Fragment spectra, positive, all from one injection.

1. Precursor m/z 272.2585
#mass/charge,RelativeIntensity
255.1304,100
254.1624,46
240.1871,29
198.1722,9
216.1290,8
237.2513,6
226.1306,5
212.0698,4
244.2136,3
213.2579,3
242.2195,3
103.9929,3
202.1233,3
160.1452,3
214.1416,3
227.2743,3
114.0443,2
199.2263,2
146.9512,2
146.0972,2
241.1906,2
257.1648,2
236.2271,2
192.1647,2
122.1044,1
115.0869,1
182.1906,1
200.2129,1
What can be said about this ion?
Tentative composition C16H34NO2+. It comes off at 10.4 min.

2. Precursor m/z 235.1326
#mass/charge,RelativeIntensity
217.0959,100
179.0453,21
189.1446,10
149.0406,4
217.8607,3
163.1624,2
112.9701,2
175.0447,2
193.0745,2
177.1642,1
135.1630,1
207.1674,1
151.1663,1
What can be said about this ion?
The ion is C14H19O3+. A better scan would help confirm this. Some main peaks are unassigned, so the spectrum may be mixed. It comes off at 9.2 min.

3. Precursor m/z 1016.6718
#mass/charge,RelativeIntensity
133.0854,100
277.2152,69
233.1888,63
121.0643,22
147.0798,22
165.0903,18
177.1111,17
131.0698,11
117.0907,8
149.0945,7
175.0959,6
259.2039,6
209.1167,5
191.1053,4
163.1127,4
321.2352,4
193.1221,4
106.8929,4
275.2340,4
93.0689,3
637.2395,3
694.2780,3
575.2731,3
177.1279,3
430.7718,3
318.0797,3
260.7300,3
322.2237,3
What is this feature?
C50H98NO19+; most likely C50H94O19 as [M+NH4]+. No structure assigned. It comes off at 13.5 min.
Annotated peaks: 277.2152 = C18H29O2+ | 259.2039 = C18H27O+ | 233.1888 = C16H25O+ | 209.1167 = C12H17O3+ | 191.1053 = C12H15O2+ | 177.1111 = C8H17O4+ | 175.0959 = C8H15O4+ | 165.0903 = C10H13O2+ | 149.0945 = C10H13O+ | 147.0798 = C10H11O+ | 133.0854 = C6H13O3+ | 131.0698 = C6H11O3+ | 121.0643 = C8H9O+ | 117.0907 = C6H13O2+
Ranked candidates for C50H94O19 [M+NH4]+: CC(C)(C)CC(C)(C)c1ccc(OCCOCCOCCOCCOCCOCCOCCOCCOCCOCCOCCOCCOCCOCCOCCOCCOCCOCCO)cc1, p=0.18 | CCCCCCCCc1ccc(OCCOCCOCCOCCOCCOCCOCCOCCOCCOCCOCCOCCOCCOCCOCCOCCOCCOCCO)cc1, p=0.18 | something else, p=0.64

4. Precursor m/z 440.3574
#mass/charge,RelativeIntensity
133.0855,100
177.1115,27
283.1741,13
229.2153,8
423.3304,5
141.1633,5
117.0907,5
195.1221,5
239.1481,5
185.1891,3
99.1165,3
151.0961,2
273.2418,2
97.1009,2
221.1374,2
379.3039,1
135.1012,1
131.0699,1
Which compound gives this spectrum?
[M+NH4]+ of C22H46O7; a weak lead is CCCCCCCCCCOCCOCCOCCOCCOCCOCCO or something close to it. Class: Organooxygen compounds. It comes off at 15.5 min.
Annotated peaks: 423.3304 = C22H47O7+ (loss of NH3) | 283.1741 = C12H27O7+ | 239.1481 = C10H23O6+ | 229.2153 = C14H29O2+ | 195.1221 = C8H19O5+ | 177.1115 = C8H17O4+ | 141.1633 = C10H21+ | 133.0855 = C6H13O3+ | 117.0907 = C6H13O2+
Ranked candidates for C22H46O7 [M+NH4]+: CCCCCCCCCCOCCOCCOCCOCCOCCOCCO, p=0.30 | CC(C)CCCCCCCOCCOCCOCCOCCOCCOCCO, p=0.05 | something else, p=0.65

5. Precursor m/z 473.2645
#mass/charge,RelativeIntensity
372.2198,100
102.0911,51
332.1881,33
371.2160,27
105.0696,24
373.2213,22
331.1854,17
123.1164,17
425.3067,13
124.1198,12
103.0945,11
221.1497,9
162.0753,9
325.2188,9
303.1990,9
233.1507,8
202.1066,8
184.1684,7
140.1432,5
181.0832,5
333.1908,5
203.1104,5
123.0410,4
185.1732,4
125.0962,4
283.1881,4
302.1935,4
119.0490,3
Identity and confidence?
Low-mass fragments fit 140.1432 C9H18N+, 123.1164 C9H15+, 105.0696 C8H9+. Formula: undetermined. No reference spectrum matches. It comes off at 9.3 min.

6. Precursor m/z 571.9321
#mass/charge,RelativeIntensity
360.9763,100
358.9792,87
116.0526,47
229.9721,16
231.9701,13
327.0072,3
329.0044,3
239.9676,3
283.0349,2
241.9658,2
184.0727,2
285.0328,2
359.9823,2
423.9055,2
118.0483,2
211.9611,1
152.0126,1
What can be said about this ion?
Reads as inorganic or metal-containing ion. It comes off at 15.8 min.

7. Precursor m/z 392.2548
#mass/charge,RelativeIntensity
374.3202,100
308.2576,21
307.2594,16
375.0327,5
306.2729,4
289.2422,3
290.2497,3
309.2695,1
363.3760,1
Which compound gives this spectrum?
Tentative composition C21H34N3O4+. A better scan would help confirm this. Some main peaks are unassigned, so the spectrum may be mixed. It comes off at 12.8 min.

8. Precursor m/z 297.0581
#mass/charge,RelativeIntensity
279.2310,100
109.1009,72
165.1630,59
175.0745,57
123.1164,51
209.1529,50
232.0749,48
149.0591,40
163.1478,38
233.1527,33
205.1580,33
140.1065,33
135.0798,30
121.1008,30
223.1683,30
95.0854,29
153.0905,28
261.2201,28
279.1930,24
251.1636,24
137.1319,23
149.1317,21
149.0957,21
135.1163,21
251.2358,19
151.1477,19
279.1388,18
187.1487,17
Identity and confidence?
Low-mass fragments fit 95.0854 C7H11+. Formula: undetermined. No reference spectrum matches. It comes off at 12.9 min.

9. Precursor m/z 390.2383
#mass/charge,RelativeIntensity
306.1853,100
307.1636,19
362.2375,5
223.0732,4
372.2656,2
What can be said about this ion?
Tentative formulas, best first: C21H32N3O4+ (score 0.21, explains 72%). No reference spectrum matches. It comes off at 14.3 min.

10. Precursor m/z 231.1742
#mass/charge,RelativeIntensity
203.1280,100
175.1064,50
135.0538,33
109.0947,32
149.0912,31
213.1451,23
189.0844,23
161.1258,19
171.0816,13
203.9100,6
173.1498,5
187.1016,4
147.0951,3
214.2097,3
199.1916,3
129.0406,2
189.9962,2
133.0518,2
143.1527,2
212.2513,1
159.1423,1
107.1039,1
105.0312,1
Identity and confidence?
The ion is C16H23O+. A better scan would help confirm this. Some main peaks are unassigned, so the spectrum may be mixed. It comes off at 10.0 min.

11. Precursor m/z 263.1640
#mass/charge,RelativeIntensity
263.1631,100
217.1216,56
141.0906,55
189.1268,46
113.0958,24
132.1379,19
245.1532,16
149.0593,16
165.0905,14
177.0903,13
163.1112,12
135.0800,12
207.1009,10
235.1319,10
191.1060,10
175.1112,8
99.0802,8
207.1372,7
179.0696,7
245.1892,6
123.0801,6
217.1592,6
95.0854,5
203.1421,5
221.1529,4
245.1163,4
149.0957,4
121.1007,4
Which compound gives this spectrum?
C16H23O3+; most likely C16H22O3 as [M+H]+. No structure assigned. It comes off at 9.8 min.
Annotated peaks: 263.1631 = precursor | 245.1532 = C16H21O2+ (loss of H2O) | 235.1319 = C14H19O3+ (loss of C2H4) | 221.1529 = C14H21O2+ (loss of C2H2O) | 217.1592 = C15H21O+ (loss of CH2O2) | 217.1216 = C14H17O2+ (loss of C2H6O) | 207.1372 = C13H19O2+ (loss of C3H4O) | 207.1009 = C12H15O3+ (loss of C4H8) | 203.1421 = C14H19O+ (loss of C2H4O2) | 191.1060 = C12H15O2+ (loss of C4H8O) | 189.1268 = C13H17O+ (loss of C3H6O2) | 179.0696 = C10H11O3+ (loss of C6H12) | 177.0903 = C11H13O2+ (loss of C5H10O) | 175.1112 = C12H15O+ (loss of C4H8O2) | 165.0905 = C10H13O2+ (loss of C6H10O) | 163.1112 = C11H15O+ | 149.0957 = C10H13O+ | 149.0593 = C9H9O2+ | 141.0906 = C8H13O2+ | 135.0800 = C9H11O+ | 123.0801 = C8H11O+ | 121.1007 = C9H13+ | 113.0958 = C7H13O+ | 99.0802 = C6H11O+ | 95.0854 = C7H11+

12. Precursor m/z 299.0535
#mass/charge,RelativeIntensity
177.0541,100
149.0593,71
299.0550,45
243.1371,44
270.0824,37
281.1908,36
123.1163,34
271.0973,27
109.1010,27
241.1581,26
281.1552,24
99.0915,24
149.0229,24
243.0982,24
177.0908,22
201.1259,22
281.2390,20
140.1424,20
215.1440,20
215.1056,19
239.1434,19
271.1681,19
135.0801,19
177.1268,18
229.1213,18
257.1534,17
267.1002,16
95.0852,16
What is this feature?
Low-mass fragments fit 99.0915 C5H11N2+, 95.0852 C7H11+. Formula: undetermined. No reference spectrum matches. It comes off at 11.9 min.

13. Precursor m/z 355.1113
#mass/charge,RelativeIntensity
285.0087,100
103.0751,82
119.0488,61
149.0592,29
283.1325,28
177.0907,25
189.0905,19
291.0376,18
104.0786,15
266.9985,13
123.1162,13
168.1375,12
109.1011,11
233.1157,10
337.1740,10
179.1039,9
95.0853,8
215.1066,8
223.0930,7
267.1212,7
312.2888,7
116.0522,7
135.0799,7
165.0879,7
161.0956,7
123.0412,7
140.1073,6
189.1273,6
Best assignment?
Low-mass fragments fit 140.1073 C8H14NO+, 123.1162 C9H15+, 109.1011 C8H13+, 95.0853 C7H11+. Formula: undetermined. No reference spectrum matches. It comes off at 10.9 min.

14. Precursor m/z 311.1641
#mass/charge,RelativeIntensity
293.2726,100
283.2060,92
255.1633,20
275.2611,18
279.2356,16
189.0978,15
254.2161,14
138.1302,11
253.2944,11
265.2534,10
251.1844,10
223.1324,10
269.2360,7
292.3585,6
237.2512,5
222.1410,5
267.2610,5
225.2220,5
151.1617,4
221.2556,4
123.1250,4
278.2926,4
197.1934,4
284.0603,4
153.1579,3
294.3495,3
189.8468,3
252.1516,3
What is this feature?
The ion is C20H23O3+. A better scan would help confirm this. Some main peaks are unassigned, so the spectrum may be mixed. It comes off at 12.1 min.

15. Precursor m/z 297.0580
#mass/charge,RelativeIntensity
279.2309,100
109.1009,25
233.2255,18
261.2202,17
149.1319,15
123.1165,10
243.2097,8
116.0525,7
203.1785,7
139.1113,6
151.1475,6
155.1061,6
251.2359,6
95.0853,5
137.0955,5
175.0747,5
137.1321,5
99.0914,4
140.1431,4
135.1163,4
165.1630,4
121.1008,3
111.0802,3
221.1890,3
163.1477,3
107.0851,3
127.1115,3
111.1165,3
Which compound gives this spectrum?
Low-mass fragments fit 95.0853 C7H11+. Formula: undetermined. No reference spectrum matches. It comes off at 11.8 min.

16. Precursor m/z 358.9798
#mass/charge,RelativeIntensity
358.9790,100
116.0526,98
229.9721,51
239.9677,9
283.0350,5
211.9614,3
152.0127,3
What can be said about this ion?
Probably not a sample metabolite as such: aluminium adduct ion, AlC15H8O7S+. It comes off at 16.4 min.

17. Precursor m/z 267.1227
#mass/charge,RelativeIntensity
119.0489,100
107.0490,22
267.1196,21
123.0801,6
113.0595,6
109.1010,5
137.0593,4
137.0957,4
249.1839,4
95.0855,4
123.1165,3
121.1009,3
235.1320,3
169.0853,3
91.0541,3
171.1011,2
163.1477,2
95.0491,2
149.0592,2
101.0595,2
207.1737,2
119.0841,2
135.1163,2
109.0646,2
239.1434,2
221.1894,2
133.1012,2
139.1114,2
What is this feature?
C14H19O5+; most likely C14H18O5 as [M+H]+. No structure assigned. It comes off at 10.3 min.
Annotated peaks: 267.1196 = precursor | 137.0593 = C8H9O2+ | 123.0801 = C8H11O+ | 119.0489 = C8H7O+ | 113.0595 = C6H9O2+ | 109.1010 = C8H13+ | 107.0490 = C7H7O+

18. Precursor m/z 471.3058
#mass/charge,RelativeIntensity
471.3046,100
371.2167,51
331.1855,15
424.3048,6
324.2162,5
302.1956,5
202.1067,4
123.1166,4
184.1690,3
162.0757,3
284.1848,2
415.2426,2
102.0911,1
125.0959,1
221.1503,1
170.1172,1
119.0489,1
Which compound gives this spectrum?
Tentative composition C24H43N2O7+. It comes off at 9.8 min.
Annotated peaks: 471.3046 = precursor | 415.2426 = C20H35N2O7+ (loss of C4H8) | 371.2167 = C18H31N2O6+ | 331.1855 = C15H27N2O6+ | 324.2162 = C18H30NO4+ | 302.1956 = C15H28NO5+ | 284.1848 = C15H26NO4+ | 202.1067 = C9H16NO4+ | 184.1690 = C11H22NO+ | 162.0757 = C6H12NO4+ | 123.1166 = C9H15+

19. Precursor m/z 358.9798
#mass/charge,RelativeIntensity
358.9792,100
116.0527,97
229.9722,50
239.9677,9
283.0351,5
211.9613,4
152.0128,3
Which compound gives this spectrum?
Probably not a sample metabolite as such: aluminium adduct ion, AlC15H8O7S+. It comes off at 15.4 min.

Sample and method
Organism or sample type: Homo sapiens
Acquired on: LTQ Orbitrap Velos
Preparation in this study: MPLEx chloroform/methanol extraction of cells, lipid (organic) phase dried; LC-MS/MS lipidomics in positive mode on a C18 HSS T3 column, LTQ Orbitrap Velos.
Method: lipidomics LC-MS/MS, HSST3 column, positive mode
Material: primary lung fibroblasts
Treatment: icMERS-CoV infection
Time: 36 h
Dataset: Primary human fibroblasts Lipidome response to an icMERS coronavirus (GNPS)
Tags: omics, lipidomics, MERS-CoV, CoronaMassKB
